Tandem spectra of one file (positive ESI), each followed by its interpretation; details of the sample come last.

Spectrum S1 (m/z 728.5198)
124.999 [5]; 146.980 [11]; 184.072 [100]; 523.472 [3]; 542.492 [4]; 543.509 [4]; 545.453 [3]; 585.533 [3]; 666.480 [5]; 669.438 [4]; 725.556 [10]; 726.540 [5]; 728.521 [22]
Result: Ion formula probably C38H76NNaO8P+. Likely class: Glycerophospholipids. Estimated probability 0.87. It comes off at 494 s.

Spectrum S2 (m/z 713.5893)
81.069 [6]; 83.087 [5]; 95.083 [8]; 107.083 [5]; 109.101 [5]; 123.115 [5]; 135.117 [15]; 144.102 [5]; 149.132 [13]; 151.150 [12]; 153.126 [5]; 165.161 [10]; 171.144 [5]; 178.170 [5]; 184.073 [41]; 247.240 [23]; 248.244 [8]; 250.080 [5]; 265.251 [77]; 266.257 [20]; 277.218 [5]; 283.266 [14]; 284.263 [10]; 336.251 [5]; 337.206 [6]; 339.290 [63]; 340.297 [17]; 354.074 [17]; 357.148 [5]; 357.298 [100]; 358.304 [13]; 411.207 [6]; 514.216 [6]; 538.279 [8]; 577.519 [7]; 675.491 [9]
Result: The ion at 357.298 would be the monomer if this is a proton-bound dimer. Small ions: 149.132 C11H17+, 135.117 C10H15+, 81.069 C6H9+. It comes off at 443 s.

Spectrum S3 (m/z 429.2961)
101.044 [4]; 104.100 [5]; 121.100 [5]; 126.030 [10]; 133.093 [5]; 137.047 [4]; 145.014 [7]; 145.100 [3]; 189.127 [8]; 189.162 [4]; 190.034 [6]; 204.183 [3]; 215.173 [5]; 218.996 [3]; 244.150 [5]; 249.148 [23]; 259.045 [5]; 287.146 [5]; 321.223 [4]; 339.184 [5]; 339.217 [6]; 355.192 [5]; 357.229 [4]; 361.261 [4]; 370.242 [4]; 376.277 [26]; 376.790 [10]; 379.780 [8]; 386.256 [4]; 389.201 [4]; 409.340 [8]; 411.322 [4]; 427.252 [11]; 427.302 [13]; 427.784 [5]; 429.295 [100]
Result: Small ions: 145.100 C11H13+, 121.100 C9H13+. It comes off at 433 s.

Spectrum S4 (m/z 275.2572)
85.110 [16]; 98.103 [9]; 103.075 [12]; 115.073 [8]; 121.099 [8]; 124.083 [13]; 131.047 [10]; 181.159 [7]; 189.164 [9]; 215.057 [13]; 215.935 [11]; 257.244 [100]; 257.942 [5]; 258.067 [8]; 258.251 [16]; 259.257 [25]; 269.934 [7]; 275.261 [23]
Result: Ion formula probably C16H35O3+. May be an in-source fragment. It comes off at 464 s.

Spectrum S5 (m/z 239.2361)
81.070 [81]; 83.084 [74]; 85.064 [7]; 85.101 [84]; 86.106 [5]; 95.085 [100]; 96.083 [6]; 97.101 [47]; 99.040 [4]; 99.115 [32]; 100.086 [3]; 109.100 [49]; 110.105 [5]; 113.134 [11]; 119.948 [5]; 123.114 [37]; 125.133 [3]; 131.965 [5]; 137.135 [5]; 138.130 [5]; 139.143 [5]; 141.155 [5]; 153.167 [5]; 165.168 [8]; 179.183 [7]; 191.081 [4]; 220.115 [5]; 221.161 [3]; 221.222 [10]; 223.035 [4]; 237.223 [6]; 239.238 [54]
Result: Formula candidates: C16H31O+ (score 0.95, explains 57%). Assuming C16H31O+: fragment formulas: 109.100 C8H13+, 97.101 C7H13+, 95.085 C7H11+, 85.101 C6H13+, 85.064 C5H9O+, 83.084 C6H11+, 81.070 C6H9+. It comes off at 462 s.

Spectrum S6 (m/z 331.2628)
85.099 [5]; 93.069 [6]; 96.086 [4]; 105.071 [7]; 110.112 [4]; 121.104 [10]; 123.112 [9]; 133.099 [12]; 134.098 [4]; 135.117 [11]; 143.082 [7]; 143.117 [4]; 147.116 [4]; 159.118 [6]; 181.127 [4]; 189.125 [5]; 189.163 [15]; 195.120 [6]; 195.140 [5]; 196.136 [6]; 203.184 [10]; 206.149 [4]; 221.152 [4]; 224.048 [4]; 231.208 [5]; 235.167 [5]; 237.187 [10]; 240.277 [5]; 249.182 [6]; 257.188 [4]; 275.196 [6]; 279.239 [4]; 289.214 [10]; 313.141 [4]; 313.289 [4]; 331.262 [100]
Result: Ion formula probably C22H35O2+. A better scan would help confirm this. It comes off at 436 s.

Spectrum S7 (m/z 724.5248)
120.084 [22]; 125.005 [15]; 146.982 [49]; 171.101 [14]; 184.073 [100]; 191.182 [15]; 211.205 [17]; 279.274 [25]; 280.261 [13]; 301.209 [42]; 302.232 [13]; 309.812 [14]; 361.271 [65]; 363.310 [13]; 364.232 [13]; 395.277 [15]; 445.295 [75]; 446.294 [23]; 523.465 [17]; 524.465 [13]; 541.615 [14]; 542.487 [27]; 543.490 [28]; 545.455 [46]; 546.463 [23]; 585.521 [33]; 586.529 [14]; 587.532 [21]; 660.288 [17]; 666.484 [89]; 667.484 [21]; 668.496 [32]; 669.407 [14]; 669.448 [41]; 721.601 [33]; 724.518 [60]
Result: Small ions: 171.101 C9H15O3+. It comes off at 472 s.

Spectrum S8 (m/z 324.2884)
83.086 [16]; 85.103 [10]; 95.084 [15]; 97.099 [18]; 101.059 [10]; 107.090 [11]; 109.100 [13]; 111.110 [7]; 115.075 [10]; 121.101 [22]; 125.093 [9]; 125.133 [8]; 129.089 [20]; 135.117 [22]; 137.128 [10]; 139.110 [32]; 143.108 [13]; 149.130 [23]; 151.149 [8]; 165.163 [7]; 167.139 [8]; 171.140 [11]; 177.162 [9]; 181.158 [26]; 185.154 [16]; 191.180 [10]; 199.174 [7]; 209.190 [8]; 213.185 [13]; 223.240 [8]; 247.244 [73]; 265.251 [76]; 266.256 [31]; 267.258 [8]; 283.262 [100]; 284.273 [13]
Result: Ion formula probably C20H38NO2+. Estimated probability 0.64. It comes off at 483 s.
Assigned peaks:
  83.086 C6H11+
  95.084 C7H11+
  101.059 C5H9O2+
  109.100 C8H13+
  115.075 C6H11O2+
  121.101 C9H13+
  125.133 C9H17+
  135.117 C10H15+
  139.110 C9H15O+
  151.149 C11H19+
  165.163 C12H21+
  181.158 C12H21O+
  185.154 C11H21O2+
  209.190 C14H25O+
  213.185 C13H25O2+
  223.240 C16H31+
  265.251 C18H33O+ (C2H5NO lost)
  283.262 C18H35O2+ (C2H3N lost)

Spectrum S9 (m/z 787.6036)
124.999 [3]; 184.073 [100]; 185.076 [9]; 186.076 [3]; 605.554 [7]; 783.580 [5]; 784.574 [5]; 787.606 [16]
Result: Ion formula C44H85NO8P+; adduct and structure open. Likely class: Glycerophospholipids. What was isolated is the M+1 isotope of that ion. Estimated probability 0.94. It comes off at 440 s.

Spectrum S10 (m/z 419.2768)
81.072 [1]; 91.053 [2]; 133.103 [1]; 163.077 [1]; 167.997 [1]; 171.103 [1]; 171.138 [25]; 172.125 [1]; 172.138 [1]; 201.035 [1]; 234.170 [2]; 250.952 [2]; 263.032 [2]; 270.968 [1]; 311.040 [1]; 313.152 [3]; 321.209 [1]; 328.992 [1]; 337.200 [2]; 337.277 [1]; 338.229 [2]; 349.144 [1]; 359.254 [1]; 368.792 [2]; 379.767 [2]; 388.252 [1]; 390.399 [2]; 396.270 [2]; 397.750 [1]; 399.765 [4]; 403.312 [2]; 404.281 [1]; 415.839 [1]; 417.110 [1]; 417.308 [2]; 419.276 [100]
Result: Ion formula probably C23H40NaO5+. This ion alone may not settle the call. Estimated probability 0.75. It comes off at 449 s.
Assigned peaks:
  91.053 C7H7+
  171.138 C10H19O2+
  359.254 C21H36NaO3+ (C2H4O2 lost)
  419.276 C23H40NaO5+ (precursor)

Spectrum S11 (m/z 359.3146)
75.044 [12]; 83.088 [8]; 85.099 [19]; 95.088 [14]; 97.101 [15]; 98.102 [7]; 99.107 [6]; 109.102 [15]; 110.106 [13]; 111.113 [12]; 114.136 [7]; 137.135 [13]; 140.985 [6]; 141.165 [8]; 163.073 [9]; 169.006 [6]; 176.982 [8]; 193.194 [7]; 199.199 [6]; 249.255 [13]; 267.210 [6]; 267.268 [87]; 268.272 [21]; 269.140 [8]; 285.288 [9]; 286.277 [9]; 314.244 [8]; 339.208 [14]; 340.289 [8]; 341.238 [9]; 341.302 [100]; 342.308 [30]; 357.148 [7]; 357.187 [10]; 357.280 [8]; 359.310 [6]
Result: C21H43O4+; most likely C21H42O4 as [M+H]+. No structure assigned. Likely class: Glycerolipids. Estimated probability 0.75. It comes off at 488 s.
Assigned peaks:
  75.044 C3H7O2+
  97.101 C7H13+
  109.102 C8H13+
  193.194 C14H25+
  249.255 C18H33+
  267.268 C18H35O+ (C3H8O3 lost)
  341.302 C21H41O3+ (H2O lost)
  359.310 C21H43O4+ (precursor)

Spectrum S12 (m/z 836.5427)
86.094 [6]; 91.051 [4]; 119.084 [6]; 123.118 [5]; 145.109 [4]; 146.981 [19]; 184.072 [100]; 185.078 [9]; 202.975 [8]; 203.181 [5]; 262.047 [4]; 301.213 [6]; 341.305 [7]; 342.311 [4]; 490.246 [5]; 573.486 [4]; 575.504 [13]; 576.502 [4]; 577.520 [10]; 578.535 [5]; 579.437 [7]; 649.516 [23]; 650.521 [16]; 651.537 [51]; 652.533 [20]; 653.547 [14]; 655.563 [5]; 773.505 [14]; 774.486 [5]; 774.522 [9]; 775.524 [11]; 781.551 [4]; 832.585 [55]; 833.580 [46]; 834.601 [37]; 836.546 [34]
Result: C46H79NO10P+; most likely C46H78NO10P as [M+H]+. No structure assigned. It comes off at 470 s.

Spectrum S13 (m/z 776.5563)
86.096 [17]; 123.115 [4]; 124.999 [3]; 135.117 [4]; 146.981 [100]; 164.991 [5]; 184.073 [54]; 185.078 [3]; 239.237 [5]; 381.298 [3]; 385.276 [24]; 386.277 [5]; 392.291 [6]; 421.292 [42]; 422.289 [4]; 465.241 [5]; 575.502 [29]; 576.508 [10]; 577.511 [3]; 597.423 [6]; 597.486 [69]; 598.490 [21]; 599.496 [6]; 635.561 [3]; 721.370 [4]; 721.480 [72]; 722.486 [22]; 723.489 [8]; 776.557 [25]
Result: Ion formula probably C45H79NO7P+. It comes off at 488 s.

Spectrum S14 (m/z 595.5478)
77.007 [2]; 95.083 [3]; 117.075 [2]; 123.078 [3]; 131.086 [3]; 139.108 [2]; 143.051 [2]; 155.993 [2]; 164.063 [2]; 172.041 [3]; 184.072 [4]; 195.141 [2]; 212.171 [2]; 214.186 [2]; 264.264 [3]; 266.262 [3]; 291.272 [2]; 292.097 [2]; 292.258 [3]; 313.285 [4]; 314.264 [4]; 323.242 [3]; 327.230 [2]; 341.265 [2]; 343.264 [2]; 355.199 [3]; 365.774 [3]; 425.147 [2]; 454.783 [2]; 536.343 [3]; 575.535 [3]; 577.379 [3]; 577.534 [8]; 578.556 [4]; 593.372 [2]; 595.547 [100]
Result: Mass differences fit H2O to 577.534. It comes off at 496 s.

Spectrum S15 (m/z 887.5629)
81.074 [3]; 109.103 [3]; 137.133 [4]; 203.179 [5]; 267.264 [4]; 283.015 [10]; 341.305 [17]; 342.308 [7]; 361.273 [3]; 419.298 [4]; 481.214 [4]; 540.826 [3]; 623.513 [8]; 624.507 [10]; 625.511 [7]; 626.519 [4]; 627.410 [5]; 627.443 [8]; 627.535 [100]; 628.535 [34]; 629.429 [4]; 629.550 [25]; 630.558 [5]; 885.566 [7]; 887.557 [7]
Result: Tentatively the lipid PI 38:4 (C47H83O13P, [M+H]+). Estimated probability 0.59. It comes off at 460 s.
Assigned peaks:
  203.179 C15H23+
  283.015 C15H8O4P+
  341.305 C21H41O3+
  419.298 C22H43O7+
  627.410 C34H59O10+
  627.443 C35H63O9+
  627.535 C41H71O4+
  629.550 C41H73O4+
  887.557 C47H84O13P+ (precursor)

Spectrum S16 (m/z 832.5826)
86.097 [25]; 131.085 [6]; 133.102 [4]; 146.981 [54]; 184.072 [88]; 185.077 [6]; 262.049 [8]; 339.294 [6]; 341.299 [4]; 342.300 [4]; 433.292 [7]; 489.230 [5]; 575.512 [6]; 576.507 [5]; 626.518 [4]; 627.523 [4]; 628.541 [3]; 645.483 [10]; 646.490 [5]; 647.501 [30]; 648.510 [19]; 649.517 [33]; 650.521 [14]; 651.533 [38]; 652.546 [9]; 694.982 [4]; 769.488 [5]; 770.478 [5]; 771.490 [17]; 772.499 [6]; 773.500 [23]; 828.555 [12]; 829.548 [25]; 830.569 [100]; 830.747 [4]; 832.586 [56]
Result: Small ions: 131.085 C10H11+, 86.097 C5H12N+. It comes off at 491 s.

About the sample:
Species: Mus musculus
Instrument: maXis
Sample metadata: health: autism spectrum disorder model
Title: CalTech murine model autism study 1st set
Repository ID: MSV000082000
